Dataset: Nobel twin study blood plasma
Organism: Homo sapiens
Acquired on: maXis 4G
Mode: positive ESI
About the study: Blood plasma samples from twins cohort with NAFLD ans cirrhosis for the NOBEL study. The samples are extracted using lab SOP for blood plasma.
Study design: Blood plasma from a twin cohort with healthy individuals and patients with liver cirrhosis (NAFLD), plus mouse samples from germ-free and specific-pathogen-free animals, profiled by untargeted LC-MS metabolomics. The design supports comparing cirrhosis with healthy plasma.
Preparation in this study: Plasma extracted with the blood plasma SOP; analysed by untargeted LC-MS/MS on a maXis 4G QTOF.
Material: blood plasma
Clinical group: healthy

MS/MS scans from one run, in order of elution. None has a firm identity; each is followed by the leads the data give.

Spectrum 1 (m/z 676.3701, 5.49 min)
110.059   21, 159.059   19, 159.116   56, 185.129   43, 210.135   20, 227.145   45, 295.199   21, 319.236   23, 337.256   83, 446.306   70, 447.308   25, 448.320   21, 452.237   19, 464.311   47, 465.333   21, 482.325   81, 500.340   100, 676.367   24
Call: Best ion formula, uncertain: C36H54NO11+. A better scan would help confirm this.

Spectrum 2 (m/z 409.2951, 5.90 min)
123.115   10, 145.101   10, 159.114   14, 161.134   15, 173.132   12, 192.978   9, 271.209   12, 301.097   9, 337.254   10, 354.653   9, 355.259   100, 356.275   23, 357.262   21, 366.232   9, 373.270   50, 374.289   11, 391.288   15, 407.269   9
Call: Composition C24H41O5+; not identified further.

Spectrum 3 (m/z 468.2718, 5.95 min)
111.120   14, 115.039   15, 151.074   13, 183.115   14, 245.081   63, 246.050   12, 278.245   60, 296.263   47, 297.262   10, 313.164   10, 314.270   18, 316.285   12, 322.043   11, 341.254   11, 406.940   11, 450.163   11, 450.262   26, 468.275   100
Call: Precursor loses H2O to 450.262. By mass alone: 115.039 C5H7O3+.
